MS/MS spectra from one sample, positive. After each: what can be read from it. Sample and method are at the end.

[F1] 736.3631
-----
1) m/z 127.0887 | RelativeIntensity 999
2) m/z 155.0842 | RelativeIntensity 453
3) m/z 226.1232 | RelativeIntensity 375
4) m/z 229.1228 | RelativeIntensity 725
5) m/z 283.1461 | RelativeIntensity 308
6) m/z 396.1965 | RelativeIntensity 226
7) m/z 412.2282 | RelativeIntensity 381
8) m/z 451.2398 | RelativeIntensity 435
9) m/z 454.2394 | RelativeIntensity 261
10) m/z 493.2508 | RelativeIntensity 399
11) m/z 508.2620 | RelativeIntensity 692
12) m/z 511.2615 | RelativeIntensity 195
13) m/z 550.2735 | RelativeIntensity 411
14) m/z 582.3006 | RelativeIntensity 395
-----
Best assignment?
Best ion formula, uncertain: C32H50N9O11+. This scan alone may not settle the call. Confidence 0.71. tR 122 s.
Peaks:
229.1228 C15H17O2+
226.1232 C15H16NO+
Candidates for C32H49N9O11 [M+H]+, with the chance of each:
CC(NC(=O)C1CCCN1C(=O)CNC(=O)C(C)NC(=O)C1CCCN1C(=O)CNC(=O)C1CC(O)CN1C(=O)C1CCCN1C(=O)CN)C(=O)O (in silico): 0.10
something else: 0.90

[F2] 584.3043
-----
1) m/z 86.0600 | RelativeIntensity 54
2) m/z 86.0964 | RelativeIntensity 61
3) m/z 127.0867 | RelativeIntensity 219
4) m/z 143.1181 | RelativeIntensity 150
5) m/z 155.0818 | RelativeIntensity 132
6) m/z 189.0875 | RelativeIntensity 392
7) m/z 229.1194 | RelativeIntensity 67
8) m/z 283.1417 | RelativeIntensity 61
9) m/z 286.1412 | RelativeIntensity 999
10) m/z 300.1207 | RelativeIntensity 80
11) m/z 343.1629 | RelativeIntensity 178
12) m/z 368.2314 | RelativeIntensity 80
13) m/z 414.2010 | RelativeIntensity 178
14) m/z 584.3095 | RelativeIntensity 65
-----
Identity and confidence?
Best ion formula, uncertain: C25H42N7O9+. Confidence 0.70. tR 131 s.
Peaks:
584.3095 C25H42N7O9+ (precursor)
414.2010 C22H28N3O5+
300.1207 C13H14N7O2+
143.1181 C7H15N2O+
86.0964 C5H12N+
86.0600 C4H8NO+

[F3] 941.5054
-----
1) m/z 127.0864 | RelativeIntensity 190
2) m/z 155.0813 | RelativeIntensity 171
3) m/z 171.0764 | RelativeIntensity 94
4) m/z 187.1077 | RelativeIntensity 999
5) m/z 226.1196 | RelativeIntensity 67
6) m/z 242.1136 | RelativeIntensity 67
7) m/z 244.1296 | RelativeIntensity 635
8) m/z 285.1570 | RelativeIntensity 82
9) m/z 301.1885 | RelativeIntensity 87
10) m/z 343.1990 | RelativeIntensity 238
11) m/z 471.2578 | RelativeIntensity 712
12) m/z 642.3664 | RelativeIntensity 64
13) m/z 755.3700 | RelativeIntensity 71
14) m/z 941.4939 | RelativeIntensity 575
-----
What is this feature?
C40H69N12O14+; most likely C20H34N6O7 as [2M+H]+. No structure assigned. Likely class: Polypeptides. This ion alone may not settle the call. Confidence 0.79. tR 123 s.
Peaks:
244.1296 C10H18N3O4+
242.1136 C10H16N3O4+
226.1196 C10H16N3O3+
187.1077 C8H15N2O3+
171.0764 C7H11N2O3+

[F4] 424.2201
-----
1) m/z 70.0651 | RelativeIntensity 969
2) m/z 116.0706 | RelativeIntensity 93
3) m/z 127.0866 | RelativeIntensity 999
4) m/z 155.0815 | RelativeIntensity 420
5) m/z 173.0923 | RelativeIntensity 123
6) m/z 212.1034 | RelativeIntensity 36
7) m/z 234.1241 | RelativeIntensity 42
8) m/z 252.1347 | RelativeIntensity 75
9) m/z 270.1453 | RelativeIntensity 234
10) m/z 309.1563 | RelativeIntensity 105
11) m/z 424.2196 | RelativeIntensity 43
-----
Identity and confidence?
[M+H]+ of C19H29N5O6; probably NCC(=O)N1CCCC1C(=O)N1CCCC1C(=O)NCC(=O)N1CCCC1C(=O)O or a near isomer. Likely class: Polypeptides. Confidence 0.76. tR 114 s.
Peaks:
424.2196 C19H30N5O6+ (precursor)
309.1563 C14H21N4O4+
270.1453 C12H20N3O4+
252.1347 C12H18N3O3+
234.1241 C12H16N3O2+
173.0923 C7H13N2O3+
116.0706 C5H10NO2+
70.0651 C4H8N+
Candidates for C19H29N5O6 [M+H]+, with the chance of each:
NCC(=O)N1CCCC1C(=O)N1CCCC1C(=O)NCC(=O)N1CCCC1C(=O)O: 0.76
NCC(=O)N1CCCC1C(=O)N1CCCC1C(=O)N1CCCC1C(=O)NCC(=O)O: 0.04
something else: 0.20

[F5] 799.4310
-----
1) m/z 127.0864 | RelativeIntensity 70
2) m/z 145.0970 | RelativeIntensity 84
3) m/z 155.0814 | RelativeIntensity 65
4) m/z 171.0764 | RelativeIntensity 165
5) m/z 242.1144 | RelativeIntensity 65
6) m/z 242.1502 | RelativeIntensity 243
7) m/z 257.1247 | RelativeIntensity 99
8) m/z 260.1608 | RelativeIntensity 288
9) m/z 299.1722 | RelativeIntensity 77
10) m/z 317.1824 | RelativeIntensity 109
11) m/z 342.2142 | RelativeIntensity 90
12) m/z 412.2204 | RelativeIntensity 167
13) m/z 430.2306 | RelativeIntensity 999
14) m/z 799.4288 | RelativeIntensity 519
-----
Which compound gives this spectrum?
C34H59N10O12+; most likely C17H29N5O6 as [2M+H]+. No structure assigned. This ion alone may not settle the call. Confidence 0.74. tR 125 s.
Peaks:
799.4288 C34H59N10O12+ (precursor)
260.1608 C11H22N3O4+
257.1247 C10H17N4O4+
242.1502 C11H20N3O3+
171.0764 C7H11N2O3+
145.0970 C6H13N2O2+

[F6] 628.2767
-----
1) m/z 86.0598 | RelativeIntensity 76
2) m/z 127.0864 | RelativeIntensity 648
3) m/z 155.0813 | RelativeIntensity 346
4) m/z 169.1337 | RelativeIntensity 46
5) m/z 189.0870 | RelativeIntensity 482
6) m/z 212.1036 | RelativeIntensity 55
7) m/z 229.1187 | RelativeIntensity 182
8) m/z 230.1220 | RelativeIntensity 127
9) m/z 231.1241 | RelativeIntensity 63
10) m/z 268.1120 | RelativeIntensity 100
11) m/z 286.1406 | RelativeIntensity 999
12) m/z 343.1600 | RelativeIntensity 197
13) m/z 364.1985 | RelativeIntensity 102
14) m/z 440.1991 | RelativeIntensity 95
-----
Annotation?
Fragments with one fitting formula: 86.0598 C4H8NO+. tR 128 s.

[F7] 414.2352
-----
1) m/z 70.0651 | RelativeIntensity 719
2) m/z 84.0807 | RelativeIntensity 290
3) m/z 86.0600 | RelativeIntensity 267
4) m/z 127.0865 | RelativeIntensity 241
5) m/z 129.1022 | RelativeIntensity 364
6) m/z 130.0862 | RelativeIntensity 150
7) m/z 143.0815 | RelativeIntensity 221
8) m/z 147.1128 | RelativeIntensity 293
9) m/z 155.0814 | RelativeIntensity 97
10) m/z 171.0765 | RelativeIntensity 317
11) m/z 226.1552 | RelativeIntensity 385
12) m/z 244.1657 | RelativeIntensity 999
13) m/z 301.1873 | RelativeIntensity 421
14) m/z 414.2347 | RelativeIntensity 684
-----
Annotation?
[M+H]+ of C18H31N5O6; a weak lead is NCCCCC(NC(=O)C1CCCN1C(=O)CNC(=O)C1CC(O)CN1)C(=O)O or something close to it. Likely class: Polypeptides. Confidence 0.64. tR 124 s.
Peaks:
414.2347 C18H32N5O6+ (precursor)
301.1873 C13H25N4O4+
244.1657 C11H22N3O3+
226.1552 C11H20N3O2+
171.0765 C7H11N2O3+
147.1128 C6H15N2O2+
143.0815 C6H11N2O2+
130.0862 C6H12NO2+
129.1022 C6H13N2O+
86.0600 C4H8NO+
84.0807 C5H10N+
70.0651 C4H8N+
Candidates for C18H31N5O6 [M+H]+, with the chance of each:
NCCCCC(NC(=O)C1CCCN1C(=O)CNC(=O)C1CC(O)CN1)C(=O)O: 0.64
something else: 0.36

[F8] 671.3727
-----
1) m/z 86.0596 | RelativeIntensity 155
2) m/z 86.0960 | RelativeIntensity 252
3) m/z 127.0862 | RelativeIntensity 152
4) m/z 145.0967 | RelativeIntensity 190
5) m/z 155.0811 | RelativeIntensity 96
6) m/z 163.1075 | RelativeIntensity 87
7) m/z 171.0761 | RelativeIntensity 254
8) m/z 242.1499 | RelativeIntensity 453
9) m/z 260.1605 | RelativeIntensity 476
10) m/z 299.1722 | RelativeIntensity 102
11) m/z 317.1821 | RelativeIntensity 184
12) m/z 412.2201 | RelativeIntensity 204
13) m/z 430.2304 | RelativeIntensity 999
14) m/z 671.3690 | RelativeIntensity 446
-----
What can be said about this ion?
Best ion formula, uncertain: C29H51N8O10+. Confidence 0.59. tR 124 s.
Peaks:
671.3690 C29H51N8O10+ (precursor)
430.2304 C18H32N5O7+
412.2201 C18H30N5O6+
317.1821 C13H25N4O5+
260.1605 C11H22N3O4+
242.1499 C11H20N3O3+
171.0761 C7H11N2O3+
163.1075 C6H15N2O3+
145.0967 C6H13N2O2+
86.0960 C5H12N+
86.0596 C4H8NO+

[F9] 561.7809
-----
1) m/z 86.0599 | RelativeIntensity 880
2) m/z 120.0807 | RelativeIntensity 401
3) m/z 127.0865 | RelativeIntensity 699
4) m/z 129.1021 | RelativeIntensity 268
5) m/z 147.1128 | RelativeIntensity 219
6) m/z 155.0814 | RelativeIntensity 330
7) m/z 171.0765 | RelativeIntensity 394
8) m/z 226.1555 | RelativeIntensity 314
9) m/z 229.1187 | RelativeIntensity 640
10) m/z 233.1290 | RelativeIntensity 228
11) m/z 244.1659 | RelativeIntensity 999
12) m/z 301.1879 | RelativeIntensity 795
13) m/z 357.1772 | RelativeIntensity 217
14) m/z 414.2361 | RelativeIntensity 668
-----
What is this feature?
Fragments with one fitting formula: 171.0765 C7H11N2O3+, 147.1128 C6H15N2O2+, 129.1021 C6H13N2O+, 120.0807 C8H10N+, 86.0599 C4H8NO+. tR 114 s.

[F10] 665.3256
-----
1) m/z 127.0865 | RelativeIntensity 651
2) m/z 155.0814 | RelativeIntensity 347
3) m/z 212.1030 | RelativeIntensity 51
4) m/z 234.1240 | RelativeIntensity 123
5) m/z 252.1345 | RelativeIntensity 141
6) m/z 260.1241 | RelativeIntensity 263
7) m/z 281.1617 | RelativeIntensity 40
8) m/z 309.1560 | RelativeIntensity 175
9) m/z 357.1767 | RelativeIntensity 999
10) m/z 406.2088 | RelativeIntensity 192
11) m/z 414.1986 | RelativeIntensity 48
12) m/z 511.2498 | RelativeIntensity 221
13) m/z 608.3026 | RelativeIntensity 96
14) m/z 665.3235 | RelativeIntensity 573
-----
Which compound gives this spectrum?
C29H45N8O10+; most likely C29H44N8O10 as [M+H]+. No structure assigned. Likely class: Polypeptides. This scan alone may not settle the call. Confidence 0.85. tR 126 s.
Peaks:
665.3235 C29H45N8O10+ (precursor)
608.3026 C27H42N7O9+ loss of C2H3NO
511.2498 C22H35N6O8+
414.1986 C17H28N5O7+
260.1241 C10H18N3O5+
252.1345 C12H18N3O3+
234.1240 C12H16N3O2+
212.1030 C9H14N3O3+
Candidates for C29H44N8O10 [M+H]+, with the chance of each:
CC(NC(=O)C1CCCN1C(=O)CN)C(=O)NCC(=O)N1CCCC1C(=O)N1CC(O)CC1C(=O)NCC(=O)N1CCCC1C(=O)O (in silico): 0.12
something else: 0.88

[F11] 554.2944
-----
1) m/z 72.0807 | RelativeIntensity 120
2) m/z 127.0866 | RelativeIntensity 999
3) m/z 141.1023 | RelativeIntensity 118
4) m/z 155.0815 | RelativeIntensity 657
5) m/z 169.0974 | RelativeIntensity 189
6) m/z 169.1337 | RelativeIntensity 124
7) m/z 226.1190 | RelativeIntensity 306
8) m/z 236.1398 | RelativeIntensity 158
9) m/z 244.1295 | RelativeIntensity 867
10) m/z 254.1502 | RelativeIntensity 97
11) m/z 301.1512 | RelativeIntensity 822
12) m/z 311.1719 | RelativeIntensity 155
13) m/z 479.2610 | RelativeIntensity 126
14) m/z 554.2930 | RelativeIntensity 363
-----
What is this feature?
C24H40N7O8+; most likely C24H39N7O8 as [M+H]+. No structure assigned. Likely class: Polypeptides. Confidence 0.84. tR 128 s.
Peaks:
554.2930 C24H40N7O8+ (precursor)
479.2610 C22H35N6O6+ loss of C2H5NO2
311.1719 C14H23N4O4+
301.1512 C12H21N4O5+
254.1502 C12H20N3O3+
244.1295 C10H18N3O4+
236.1398 C12H18N3O2+
226.1190 C10H16N3O3+
169.1337 C9H17N2O+
169.0974 C8H13N2O2+
141.1023 C7H13N2O+
72.0807 C4H10N+
Candidates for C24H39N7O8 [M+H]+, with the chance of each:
CC(NC(=O)C1CCCN1C(=O)CNC(=O)C(NC(=O)C1CCCN1C(=O)CN)C(C)C)C(=O)NCC(=O)O (in silico): 0.13
something else: 0.87

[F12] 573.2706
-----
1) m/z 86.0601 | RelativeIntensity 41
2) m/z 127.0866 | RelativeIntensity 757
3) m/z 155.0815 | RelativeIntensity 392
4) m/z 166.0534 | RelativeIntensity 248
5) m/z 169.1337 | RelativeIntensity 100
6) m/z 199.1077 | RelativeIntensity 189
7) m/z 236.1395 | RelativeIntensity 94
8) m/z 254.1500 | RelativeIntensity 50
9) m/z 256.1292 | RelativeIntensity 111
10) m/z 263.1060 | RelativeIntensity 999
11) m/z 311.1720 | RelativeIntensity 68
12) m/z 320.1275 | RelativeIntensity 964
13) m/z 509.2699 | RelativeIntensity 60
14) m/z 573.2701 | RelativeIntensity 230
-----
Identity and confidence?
Fragments with one fitting formula: 169.1337 C9H17N2O+. tR 123 s.

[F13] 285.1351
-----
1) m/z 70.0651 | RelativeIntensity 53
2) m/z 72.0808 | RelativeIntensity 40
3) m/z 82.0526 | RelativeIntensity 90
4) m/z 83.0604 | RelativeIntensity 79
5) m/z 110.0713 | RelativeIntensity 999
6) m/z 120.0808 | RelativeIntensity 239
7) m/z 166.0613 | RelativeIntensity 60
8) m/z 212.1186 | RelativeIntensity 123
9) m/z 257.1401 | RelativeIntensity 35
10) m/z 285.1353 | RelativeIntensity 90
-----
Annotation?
[M+H]+ of C15H16N4O2; probably CYCLO(-HIS-PHE), O=C1NC(Cc2cnc[nH]2)C(=O)NC1Cc1ccccc1 or a near isomer. Likely class: Carboxylic acids and derivatives. Confidence 0.71. tR 122 s.
Peaks:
285.1353 C15H17N4O2+ (precursor)
212.1186 C13H14N3+ loss of C2H3NO2
166.0613 C7H8N3O2+
120.0808 C8H10N+
110.0713 C5H8N3+
83.0604 C4H7N2+
70.0651 C4H8N+
Candidates, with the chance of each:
CYCLO(-HIS-PHE), O=C1NC(Cc2cnc[nH]2)C(=O)NC1Cc1ccccc1 as [M+H]+: 0.71
Phe-his, NC(Cc1ccccc1)C(=O)NC(Cc1cnc[nH]1)C(=O)O as [M+H-H2O]+: 0.09
something else: 0.20

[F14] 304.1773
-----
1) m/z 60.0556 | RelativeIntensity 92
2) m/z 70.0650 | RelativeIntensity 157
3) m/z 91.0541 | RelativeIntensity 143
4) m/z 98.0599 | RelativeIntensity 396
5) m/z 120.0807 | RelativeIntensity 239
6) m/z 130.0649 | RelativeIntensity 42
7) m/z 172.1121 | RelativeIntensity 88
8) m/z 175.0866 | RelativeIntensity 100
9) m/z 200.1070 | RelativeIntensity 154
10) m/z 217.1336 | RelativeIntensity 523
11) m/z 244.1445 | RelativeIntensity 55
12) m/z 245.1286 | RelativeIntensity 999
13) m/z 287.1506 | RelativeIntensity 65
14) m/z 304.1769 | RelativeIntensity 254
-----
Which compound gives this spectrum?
[M+H]+ of C15H21N5O2; probably N=C(N)NCCCC1NC(=O)C(Cc2ccccc2)NC1=O or a near isomer. Likely class: Carboxylic acids and derivatives. Confidence 0.74. tR 122 s.
Peaks:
304.1769 C15H22N5O2+ (precursor)
287.1506 C15H19N4O2+ loss of NH3
245.1286 C14H17N2O2+ loss of CH5N3
244.1445 C14H18N3O+ loss of CH4N2O
217.1336 C13H17N2O+ loss of C2H5N3O
200.1070 C13H14NO+
175.0866 C10H11N2O+
172.1121 C12H14N+
130.0649 C9H8N+
120.0807 C8H10N+
98.0599 C5H8NO+
91.0541 C7H7+
70.0650 C4H8N+
Candidates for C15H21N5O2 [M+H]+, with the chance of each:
N=C(N)NCCCC1NC(=O)C(Cc2ccccc2)NC1=O: 0.74
something else: 0.26

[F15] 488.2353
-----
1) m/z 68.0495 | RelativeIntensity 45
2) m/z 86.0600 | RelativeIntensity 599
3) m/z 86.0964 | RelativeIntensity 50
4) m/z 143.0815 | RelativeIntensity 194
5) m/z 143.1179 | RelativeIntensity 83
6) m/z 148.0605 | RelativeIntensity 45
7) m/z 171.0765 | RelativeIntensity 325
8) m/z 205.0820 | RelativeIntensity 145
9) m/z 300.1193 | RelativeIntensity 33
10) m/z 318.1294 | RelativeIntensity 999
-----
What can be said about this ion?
[M+H]+ of C20H33N5O9; a weak lead is CC(C)CC(NC(=O)CN)C(=O)N1CC(O)CC1C(=O)NCC(=O)NC(CCC(=O)O)C(=O)O or something close to it. Likely class: Carboxylic acids and derivatives. Confidence 0.52. tR 125 s.
Peaks:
318.1294 C12H20N3O7+
205.0820 C7H13N2O5+
171.0765 C7H11N2O3+
148.0605 C5H10NO4+
143.1179 C7H15N2O+
143.0815 C6H11N2O2+
86.0964 C5H12N+
86.0600 C4H8NO+
68.0495 C4H6N+
Candidates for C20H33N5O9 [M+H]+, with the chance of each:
CC(C)CC(NC(=O)CN)C(=O)N1CC(O)CC1C(=O)NCC(=O)NC(CCC(=O)O)C(=O)O: 0.41
CCC(C)C(NC(=O)CN)C(=O)N1CC(O)CC1C(=O)NCC(=O)NC(CCC(=O)O)C(=O)O (in silico): 0.04
something else: 0.55

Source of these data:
Organism: Burkholderia
Instrument: Orbitrap ID-X
Preparation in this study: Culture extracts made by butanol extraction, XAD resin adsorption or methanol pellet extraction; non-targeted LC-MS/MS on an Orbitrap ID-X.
Extract: XAD resin
Medium: 2S4G
Method: Orbitrap ID-X LC-MS/MS
Project: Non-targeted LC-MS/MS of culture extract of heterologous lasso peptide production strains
